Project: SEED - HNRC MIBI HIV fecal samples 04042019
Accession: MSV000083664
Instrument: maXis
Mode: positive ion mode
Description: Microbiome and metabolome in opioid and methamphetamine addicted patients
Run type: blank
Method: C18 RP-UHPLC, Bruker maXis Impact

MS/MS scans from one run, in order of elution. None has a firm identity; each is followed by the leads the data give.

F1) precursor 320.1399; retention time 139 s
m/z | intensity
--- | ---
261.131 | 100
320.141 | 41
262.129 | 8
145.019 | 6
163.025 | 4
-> Ion formula probably C12H24NaO8+. The selected precursor is its M+1 isotope peak. Confidence 0.80.

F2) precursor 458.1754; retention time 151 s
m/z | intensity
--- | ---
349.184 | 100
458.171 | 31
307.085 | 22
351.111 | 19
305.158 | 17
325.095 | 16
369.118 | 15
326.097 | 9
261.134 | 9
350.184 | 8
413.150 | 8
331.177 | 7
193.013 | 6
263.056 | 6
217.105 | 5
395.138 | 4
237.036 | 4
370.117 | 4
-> [M+Na]+ of C16H34O11S; best candidate, uncertain: O=S(=O)(O)CCOCCOCCOCCOCCOCCOCCOCCO. The selected precursor is its M+1 isotope peak. Confidence 0.64.

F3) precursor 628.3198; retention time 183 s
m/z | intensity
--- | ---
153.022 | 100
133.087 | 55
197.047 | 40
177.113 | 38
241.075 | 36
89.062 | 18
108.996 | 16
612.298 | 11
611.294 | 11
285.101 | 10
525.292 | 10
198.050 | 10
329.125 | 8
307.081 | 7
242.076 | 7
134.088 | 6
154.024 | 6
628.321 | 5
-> Neutral losses: NH3 to 611.294.

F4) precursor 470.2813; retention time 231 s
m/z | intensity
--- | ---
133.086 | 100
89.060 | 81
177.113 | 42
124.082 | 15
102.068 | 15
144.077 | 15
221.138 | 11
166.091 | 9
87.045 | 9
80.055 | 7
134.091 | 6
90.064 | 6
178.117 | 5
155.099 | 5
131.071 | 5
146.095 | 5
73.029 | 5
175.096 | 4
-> Low-mass fragments fit 89.060 C4H9O2+, 87.045 C4H7O2+.

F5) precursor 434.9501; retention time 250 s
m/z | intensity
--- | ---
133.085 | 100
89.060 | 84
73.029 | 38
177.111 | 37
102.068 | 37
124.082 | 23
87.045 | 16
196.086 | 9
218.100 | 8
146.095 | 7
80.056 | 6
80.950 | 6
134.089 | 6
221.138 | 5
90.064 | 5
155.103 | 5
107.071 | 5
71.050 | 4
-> Low-mass fragments fit 89.060 C4H9O2+, 87.045 C4H7O2+, 73.029 C3H5O2+.

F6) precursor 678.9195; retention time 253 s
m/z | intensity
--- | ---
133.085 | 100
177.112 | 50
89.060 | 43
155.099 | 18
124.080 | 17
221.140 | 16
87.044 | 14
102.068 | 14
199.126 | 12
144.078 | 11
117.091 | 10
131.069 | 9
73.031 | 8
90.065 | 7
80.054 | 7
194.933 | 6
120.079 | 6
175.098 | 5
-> Low-mass fragments fit 89.060 C4H9O2+, 87.044 C4H7O2+.

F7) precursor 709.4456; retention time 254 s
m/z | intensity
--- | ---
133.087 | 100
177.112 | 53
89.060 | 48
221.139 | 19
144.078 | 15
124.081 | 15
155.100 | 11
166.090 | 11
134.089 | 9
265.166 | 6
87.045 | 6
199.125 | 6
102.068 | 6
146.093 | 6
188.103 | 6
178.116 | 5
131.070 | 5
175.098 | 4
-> Low-mass fragments fit 89.060 C4H9O2+, 87.045 C4H7O2+.

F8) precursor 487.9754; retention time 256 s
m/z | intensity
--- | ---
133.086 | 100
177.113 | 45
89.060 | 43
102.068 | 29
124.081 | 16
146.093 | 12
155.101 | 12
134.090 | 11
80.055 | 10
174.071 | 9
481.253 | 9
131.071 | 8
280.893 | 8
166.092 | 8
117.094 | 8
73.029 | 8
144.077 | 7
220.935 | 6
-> Low-mass fragments fit 89.060 C4H9O2+, 73.029 C3H5O2+.

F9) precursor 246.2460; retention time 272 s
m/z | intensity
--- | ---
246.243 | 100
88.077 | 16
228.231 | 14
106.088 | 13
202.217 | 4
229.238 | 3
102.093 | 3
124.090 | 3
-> Low-mass fragments fit 106.088 C4H12NO2+, 88.077 C4H10NO+.

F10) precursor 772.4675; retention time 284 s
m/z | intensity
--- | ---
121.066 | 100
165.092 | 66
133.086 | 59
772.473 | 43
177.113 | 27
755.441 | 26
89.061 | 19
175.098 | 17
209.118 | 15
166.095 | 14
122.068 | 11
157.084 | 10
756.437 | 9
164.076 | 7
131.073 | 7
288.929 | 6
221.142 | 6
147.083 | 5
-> Likely OCCOCCOCCOCCOCCOCCOCCOCCOCCOCCOCCOCCOCCOCCOCCOc1ccccc1 (C36H66O16, [M+NH4]+). Confidence 0.73.
Structure candidates for C36H66O16 [M+NH4]+, most likely first: OCCOCCOCCOCCOCCOCCOCCOCCOCCOCCOCCOCCOCCOCCOCCOc1ccccc1, p=73% | not listed, p=27%
Peak assignments: 89.061 C4H9O2+ from *CCOCCO | 121.066 C8H9O+ from *CCOc1ccccc1 | 165.092 C10H13O2+ from *CCOCCOc1ccccc1 | 175.098 C8H15O4+ | 209.118 C12H17O3+ from *CCOCCOCCOc1ccccc1 | 755.441 C36H67O16+ (loss of NH3) | 756.437 C35H66NO16+ (loss of CH4) | 772.473 precursor

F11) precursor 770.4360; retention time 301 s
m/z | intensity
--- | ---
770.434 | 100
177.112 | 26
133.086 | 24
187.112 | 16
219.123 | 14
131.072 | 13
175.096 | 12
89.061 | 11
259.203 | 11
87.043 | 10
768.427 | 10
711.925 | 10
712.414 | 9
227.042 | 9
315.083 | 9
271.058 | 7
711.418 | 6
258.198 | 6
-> Low-mass fragments fit 89.061 C4H9O2+, 87.043 C4H7O2+.

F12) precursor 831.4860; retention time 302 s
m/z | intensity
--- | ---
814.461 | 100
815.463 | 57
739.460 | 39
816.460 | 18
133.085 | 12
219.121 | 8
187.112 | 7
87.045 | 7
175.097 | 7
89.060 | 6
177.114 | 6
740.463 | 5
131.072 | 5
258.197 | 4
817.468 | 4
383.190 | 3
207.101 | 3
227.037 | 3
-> Neutral losses: NH3 to 814.461. Low-mass fragments fit 89.060 C4H9O2+, 87.045 C4H7O2+.

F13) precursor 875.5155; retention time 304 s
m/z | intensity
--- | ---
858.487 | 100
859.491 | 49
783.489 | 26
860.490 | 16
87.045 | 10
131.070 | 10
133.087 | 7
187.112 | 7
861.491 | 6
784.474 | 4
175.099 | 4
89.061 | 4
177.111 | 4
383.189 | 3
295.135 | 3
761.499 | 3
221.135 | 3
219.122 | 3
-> Neutral losses: NH3 to 858.487. Low-mass fragments fit 87.045 C4H7O2+.

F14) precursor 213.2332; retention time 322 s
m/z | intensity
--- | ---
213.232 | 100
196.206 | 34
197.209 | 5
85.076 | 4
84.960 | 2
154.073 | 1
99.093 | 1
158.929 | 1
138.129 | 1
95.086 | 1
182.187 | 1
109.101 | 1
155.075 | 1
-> C13H29N2+; most likely C13H28N2 as [M+H]+. No structure assigned. Confidence 0.85.
Peak assignments: 85.076 C4H9N2+ | 196.206 C13H26N+ (loss of NH3) | 213.232 precursor

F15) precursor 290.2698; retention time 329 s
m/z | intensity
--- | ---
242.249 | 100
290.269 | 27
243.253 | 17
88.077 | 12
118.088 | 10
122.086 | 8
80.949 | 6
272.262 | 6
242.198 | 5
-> Tentative formulas, best first: C16H36NO3+ (44% of fragment height). The first would be C16H35NO3 as [M+H]+. If C16H36NO3+: fragment formulas: 242.249 C15H32NO+, 88.077 C4H10NO+.

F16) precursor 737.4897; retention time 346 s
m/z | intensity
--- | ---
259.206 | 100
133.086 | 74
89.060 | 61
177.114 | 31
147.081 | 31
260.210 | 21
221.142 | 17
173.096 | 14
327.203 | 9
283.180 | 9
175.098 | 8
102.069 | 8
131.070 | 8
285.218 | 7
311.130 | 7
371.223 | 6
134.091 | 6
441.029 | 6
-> Low-mass fragments fit 89.060 C4H9O2+.

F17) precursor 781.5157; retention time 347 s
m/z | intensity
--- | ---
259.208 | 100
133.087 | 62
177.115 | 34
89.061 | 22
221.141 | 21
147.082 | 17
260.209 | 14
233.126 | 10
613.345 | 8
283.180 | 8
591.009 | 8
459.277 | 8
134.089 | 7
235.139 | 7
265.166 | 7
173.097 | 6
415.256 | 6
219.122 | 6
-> Low-mass fragments fit 89.061 C4H9O2+.

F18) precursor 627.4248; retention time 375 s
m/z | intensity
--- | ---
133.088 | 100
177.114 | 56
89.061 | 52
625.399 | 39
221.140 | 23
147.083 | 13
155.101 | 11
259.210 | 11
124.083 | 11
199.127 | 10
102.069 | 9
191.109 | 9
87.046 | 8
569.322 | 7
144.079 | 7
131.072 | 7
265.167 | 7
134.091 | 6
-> Low-mass fragments fit 89.061 C4H9O2+, 87.046 C4H7O2+.

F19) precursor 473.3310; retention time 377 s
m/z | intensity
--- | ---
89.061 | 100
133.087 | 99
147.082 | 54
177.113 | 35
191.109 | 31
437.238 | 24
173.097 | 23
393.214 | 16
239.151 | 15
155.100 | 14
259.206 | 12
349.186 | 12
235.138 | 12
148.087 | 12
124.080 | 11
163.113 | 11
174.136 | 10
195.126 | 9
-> Low-mass fragments fit 163.113 C11H15O+, 89.061 C4H9O2+.

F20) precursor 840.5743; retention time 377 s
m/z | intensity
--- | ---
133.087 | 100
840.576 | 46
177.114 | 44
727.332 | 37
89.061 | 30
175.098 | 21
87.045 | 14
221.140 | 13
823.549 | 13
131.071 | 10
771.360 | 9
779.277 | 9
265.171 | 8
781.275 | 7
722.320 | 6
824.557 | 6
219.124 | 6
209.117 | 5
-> Ion formula probably C42H82NO15+. This spectrum alone may not be enough to confirm it. Confidence 0.52.
Structure candidates for C42H78O15 [M+NH4]+, most likely first: Triton X-100.14, CC(C)(C)CC(C)(C)c1ccc(OCCOCCOCCOCCOCCOCCOCCOCCOCCOCCOCCOCCOCCOCCO)cc1, p=16% | CCCCCCCCc1ccc(OCCOCCOCCOCCOCCOCCOCCOCCOCCOCCOCCOCCOCCOCCO)cc1, p=9% | not listed, p=75%
Peak assignments: 87.045 C4H7O2+ | 89.061 C4H9O2+ | 175.098 C8H15O4+ | 209.117 C12H17O3+ | 219.124 C10H19O5+ | 823.549 C42H79O15+ (loss of NH3) | 840.576 precursor

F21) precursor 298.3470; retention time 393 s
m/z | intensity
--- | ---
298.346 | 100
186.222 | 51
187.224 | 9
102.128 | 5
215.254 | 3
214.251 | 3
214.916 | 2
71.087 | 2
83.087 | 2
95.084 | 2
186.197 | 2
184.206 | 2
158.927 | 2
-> Ion formula probably C20H44N+. This scan alone may not settle the call. Confidence 0.70.
Peak assignments: 102.128 C6H16N+ | 186.222 C12H28N+ | 298.346 precursor

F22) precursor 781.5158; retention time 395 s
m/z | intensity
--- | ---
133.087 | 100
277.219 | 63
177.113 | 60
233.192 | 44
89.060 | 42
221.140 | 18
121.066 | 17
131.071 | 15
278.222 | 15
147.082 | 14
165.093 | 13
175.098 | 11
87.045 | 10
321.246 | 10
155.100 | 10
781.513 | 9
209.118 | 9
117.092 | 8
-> Low-mass fragments fit 121.066 C8H9O+, 89.060 C4H9O2+, 87.045 C4H7O2+.

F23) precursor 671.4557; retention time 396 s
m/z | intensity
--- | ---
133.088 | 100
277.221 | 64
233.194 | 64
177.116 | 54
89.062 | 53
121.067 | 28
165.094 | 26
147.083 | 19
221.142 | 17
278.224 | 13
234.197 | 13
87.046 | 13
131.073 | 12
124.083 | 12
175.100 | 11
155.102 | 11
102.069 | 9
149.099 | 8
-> Low-mass fragments fit 87.046 C4H7O2+.

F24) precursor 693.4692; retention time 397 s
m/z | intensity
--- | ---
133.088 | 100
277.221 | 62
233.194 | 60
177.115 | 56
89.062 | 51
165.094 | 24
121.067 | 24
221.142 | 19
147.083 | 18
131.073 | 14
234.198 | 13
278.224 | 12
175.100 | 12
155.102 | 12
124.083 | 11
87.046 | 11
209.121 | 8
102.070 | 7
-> Ion formula probably C36H67O12+. The selected precursor is its M+2 isotope peak.

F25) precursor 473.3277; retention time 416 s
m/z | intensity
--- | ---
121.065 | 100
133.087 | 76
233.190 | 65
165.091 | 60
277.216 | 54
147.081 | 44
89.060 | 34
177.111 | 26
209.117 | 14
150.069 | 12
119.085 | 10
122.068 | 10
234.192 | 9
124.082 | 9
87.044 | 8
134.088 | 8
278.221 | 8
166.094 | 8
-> Low-mass fragments fit 89.060 C4H9O2+, 87.044 C4H7O2+.
